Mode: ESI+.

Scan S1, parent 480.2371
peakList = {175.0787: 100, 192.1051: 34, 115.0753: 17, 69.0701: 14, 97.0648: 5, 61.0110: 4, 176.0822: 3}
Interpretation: By mass alone: 115.0753 C6H11O2+, 69.0701 C5H9+. RT = 1.9 min

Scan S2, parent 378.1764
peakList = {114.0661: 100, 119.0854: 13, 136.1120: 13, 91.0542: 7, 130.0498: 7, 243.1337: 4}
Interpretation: Formula candidates: C17H24N5O5+, score 0.35. By mass alone: 136.1120 C9H14N+, 130.0498 C5H8NO3+, 119.0854 C9H11+, 114.0661 C4H8N3O+, 91.0542 C7H7+. RT = 1.5 min

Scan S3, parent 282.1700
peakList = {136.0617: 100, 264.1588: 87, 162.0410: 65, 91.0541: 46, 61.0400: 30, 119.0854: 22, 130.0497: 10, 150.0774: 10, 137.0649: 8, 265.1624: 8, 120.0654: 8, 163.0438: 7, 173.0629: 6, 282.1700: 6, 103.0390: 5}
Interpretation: Ion formula probably C15H24NO4+. RT = 1.8 min

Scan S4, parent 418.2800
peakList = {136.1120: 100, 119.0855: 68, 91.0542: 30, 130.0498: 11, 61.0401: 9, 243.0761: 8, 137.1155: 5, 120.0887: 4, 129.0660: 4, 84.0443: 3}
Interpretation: By mass alone: 136.1120 C9H14N+, 130.0498 C5H8NO3+, 119.0855 C9H11+, 91.0542 C7H7+. Possible markers: 91.0542 (benzyl or tropylium). RT = 1.4 min

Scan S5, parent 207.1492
peakList = {58.0656: (100, "C3H8N+ (C9H11NO lost)"), 162.0549: 17, 69.0338: (16, "C4H5O+ (C8H14N2 lost)"), 86.0601: (15, "C4H8NO+ (C8H11N lost)"), 207.1492: (11, "C12H19N2O+ precursor"), 120.0477: 10, 147.0474: 4, 178.0495: 4, 122.0965: 3}
Interpretation: Tentatively Norlidocaine, CCNCC(=O)Nc1c(C)cccc1C (C12H18N2O, [M+H]+). (p = 0.58). RT = 1.4 min.
Chance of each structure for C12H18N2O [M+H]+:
Norlidocaine, CCNCC(=O)Nc1c(C)cccc1C: 0.58
2-amino-2',6'-butyroxylidide, CCC(N)C(=O)Nc1c(C)cccc1C: 0.04
not listed: 0.38

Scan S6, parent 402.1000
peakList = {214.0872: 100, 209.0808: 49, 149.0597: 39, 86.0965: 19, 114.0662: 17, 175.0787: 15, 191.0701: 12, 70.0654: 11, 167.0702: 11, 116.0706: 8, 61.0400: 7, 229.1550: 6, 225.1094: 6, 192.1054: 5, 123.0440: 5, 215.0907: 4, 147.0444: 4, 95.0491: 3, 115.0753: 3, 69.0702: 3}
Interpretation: By mass alone: 116.0706 C5H10NO2+, 114.0662 C4H8N3O+, 86.0965 C5H12N+, 70.0654 C4H8N+. Possible markers: 86.0965 (leucine or isoleucine immonium). RT = 1.9 min

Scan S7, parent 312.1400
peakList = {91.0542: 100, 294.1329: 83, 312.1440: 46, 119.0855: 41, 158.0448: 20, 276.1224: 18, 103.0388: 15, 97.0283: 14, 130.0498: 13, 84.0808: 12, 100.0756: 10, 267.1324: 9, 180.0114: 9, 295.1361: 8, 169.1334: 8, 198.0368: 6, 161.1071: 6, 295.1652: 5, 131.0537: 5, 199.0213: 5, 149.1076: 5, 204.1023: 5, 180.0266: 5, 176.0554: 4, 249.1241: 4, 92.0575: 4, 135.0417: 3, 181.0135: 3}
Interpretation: By mass alone: 158.0448 C6H8NO4+, 130.0498 C5H8NO3+, 119.0855 C9H11+, 103.0388 C4H7O3+, 100.0756 C5H10NO+, 97.0283 C5H5O2+, 91.0542 C7H7+, 84.0808 C5H10N+. Possible markers: 91.0542 (benzyl or tropylium). RT = 1.8 min

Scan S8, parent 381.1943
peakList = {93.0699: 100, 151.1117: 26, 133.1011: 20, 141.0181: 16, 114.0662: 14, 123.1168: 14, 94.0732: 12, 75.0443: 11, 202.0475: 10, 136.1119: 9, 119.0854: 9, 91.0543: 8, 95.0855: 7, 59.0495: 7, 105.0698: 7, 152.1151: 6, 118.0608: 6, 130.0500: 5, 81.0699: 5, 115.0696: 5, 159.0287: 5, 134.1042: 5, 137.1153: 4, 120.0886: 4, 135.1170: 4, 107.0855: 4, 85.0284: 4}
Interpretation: Ion formula probably C16H30NO9+. The selected precursor is its M+1 isotope peak. (p = 0.58). RT = 1.5 min

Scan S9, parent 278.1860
peakList = {169.1335: (100, "C9H17N2O+ (C6H7NO lost)"), 100.0756: (88, "C5H10NO+ (C10H14N2O lost)"), 278.1858: (11, "C15H24N3O2+ precursor"), 84.0808: (8, "C5H10N+ (C10H14N2O2 lost)"), 170.1371: 4, 114.0661: 3}
Interpretation: Ion C15H24N3O2+, likely [M+H]+ of C15H23N3O2; structure open. (p = 0.90). RT = 1.7 min

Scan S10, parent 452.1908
peakList = {183.0804: (100, "C13H11O+"), 155.0854: (41, "C12H11+"), 76.0758: 25, 165.0698: (14, "C13H9+"), 85.0283: (6, "C4H5O2+"), 61.0400: 6, 184.0835: 5, 141.0184: (5, "C6H5O4+"), 114.0656: 4, 55.0182: 4}
Interpretation: Ion formula probably C22H30NO9+. (p = 0.65). RT = 2.0 min

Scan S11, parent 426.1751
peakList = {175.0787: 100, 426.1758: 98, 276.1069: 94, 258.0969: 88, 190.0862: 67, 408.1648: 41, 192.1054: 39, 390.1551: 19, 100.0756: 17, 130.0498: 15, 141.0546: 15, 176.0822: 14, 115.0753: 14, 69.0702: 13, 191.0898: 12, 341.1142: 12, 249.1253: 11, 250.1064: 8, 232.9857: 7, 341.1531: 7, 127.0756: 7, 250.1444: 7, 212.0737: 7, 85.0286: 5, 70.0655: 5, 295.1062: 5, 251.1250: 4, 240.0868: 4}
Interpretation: Neutral losses: H2O to 408.1648, 2 H2O to 390.1551. By mass alone: 141.0546 C7H9O3+, 130.0498 C5H8NO3+, 127.0756 C7H11O2+, 115.0753 C6H11O2+, 100.0756 C5H10NO+, 69.0702 C5H9+. RT = 1.8 min

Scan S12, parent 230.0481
peakList = {212.0376: (100, "C9H10NO3S+ (H2O lost)"), 70.0654: (88, "C4H8N+ (C5H4O4S lost)"), 166.0322: (19, "C8H8NOS+ (CH2O2 + H2O lost)"), 230.0480: (17, "C9H12NO4S+ precursor"), 181.0972: 16, 194.0271: (15, "C9H8NO2S+ (2 H2O lost)"), 127.0865: 12, 158.9878: 12, 211.1447: 12, 170.0269: (8, "C7H8NO2S+ (C2H4O2 lost)"), 185.1282: 8, 201.0101: 6, 184.0426: (6, "C8H10NO2S+ (CH2O2 lost)"), 71.0687: 5, 84.0810: (5, "C5H10N+ (C4H2O4S lost)"), 183.1495: 4, 182.1009: 4, 125.0961: 4, 126.0914: 4, 93.0697: 3, 105.0699: 3, 147.1175: 3, 95.0855: 3}
Interpretation: Ion formula probably C9H12NO4S+. (p = 0.63). RT = 1.9 min

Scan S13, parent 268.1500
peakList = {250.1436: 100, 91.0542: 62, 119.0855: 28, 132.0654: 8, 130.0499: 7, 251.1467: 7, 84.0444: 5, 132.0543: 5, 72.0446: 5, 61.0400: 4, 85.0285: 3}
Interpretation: By mass alone: 132.0654 C5H10NO3+, 130.0499 C5H8NO3+, 84.0444 C4H6NO+. RT = 1.8 min

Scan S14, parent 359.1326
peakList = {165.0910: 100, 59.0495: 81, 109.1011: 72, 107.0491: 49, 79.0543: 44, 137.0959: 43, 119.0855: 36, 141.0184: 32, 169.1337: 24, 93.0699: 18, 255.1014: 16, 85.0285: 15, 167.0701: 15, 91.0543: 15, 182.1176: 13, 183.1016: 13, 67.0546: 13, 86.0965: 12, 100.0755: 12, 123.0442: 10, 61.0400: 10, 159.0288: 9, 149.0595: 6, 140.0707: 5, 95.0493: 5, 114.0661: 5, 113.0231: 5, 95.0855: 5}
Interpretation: Neutral losses: C6H8O6 to 183.1016. By mass alone: 169.1337 C9H17N2O+, 141.0184 C6H5O4+, 140.0707 C7H10NO2+, 137.0959 C9H13O+, 123.0442 C7H7O2+, 119.0855 C9H11+, 109.1011 C8H13+, 107.0491 C7H7O+, 93.0699 C7H9+, 91.0543 C7H7+, 86.0965 C5H12N+, 85.0285 C4H5O2+, 79.0543 C6H7+, 67.0546 C5H7+, 59.0495 C3H7O+. RT = 1.8 min

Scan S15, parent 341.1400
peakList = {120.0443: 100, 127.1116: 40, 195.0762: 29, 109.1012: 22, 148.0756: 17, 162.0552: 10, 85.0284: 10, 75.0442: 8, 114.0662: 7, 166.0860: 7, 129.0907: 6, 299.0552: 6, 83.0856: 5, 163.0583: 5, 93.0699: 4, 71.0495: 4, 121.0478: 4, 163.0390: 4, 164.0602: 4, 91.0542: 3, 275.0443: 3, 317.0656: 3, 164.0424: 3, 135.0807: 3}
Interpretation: By mass alone: 127.1116 C8H15O+, 114.0662 C4H8N3O+, 109.1012 C8H13+, 85.0284 C4H5O2+, 75.0442 C3H7O2+. RT = 2.0 min

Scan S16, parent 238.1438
peakList = {120.0807: (100, "C8H10N+ (C5H10O3 lost)"), 85.0648: (94, "C5H9O+ (C8H11NO2 lost)"), 102.0913: (71, "C5H12NO+ (C8H8O2 lost)"), 238.1432: (46, "C13H20NO3+ precursor"), 121.0647: (23, "C8H9O+ (C5H11NO2 lost)"), 177.9670: 20, 103.0389: (20, "C4H7O3+ (C9H13N lost)"), 175.1115: (19, "C12H15O+ (CH5NO2 lost)"), 173.0629: 16, 121.0841: 16, 71.0494: (15, "C4H7O+ (C9H13NO2 lost)"), 210.0048: 14, 91.0541: (13, "C7H7+ (C6H13NO3 lost)"), 157.1013: (12, "C12H13+ (CH7NO3 lost)"), 61.0401: 11, 220.0964: 10, 113.0419: 10, 195.9772: 8, 114.0663: 8, 174.0656: 8, 155.0525: 7, 89.0598: 6, 149.9725: 6, 175.0786: 6, 93.0699: (5, "C7H9+ (C6H11NO3 lost)"), 148.9884: 5, 67.0545: (5, "C5H7+ (C8H13NO3 lost)"), 90.9477: 5}
Interpretation: Ion formula probably C13H20NO3+. (p = 0.82). RT = 1.9 min

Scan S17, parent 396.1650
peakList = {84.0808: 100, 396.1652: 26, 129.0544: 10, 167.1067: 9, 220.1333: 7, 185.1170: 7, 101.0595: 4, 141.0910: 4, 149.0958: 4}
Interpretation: Formula candidates: C19H26NO8+, score 0.75. If C19H26NO8+: fragment formulas: 220.1333 C13H18NO2+, 185.1170 C10H17O3+, 167.1067 C10H15O2+, 129.0544 C6H9O3+, 101.0595 C5H9O2+. RT = 2.0 min

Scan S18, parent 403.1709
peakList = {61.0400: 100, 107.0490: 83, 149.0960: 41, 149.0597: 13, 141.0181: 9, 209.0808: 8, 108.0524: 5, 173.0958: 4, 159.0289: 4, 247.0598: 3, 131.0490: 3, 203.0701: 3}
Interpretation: Formula candidates: C17H27N2O9+, score 0.69. If C17H27N2O9+: peaks explained: 209.0808 C11H13O4+, 149.0960 C10H13O+, 149.0597 C9H9O2+, 141.0181 C6H5O4+, 107.0490 C7H7O+. RT = 2.0 min

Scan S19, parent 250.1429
peakList = {84.0808: (100, "C5H10N+ (C9H10O3 lost)"), 250.1435: (42, "C14H20NO3+ precursor"), 130.0498: (11, "C5H8NO3+ (C9H12 lost)"), 91.0542: (8, "C7H7+ (C7H13NO3 lost)"), 131.0534: 8, 84.0445: (5, "C4H6NO+ (C10H14O2 lost)"), 190.1225: (4, "C12H16NO+ (C2H4O2 lost)")}
Interpretation: Ion formula probably C14H20NO3+. (p = 0.84). RT = 1.7 min

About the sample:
Sample origin: Homo sapiens
Acquired on: Q Exactive
Preparation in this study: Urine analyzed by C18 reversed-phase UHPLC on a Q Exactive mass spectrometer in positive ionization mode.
Sample metadata: method: C18 RP-UHPLC positive mode, Q Exactive; material: urine; clinical group: type 1 diabetes
Title: SEED Grants - - Urine
Keywords: GNPS, Urine, SEED Grants, Metabolomics
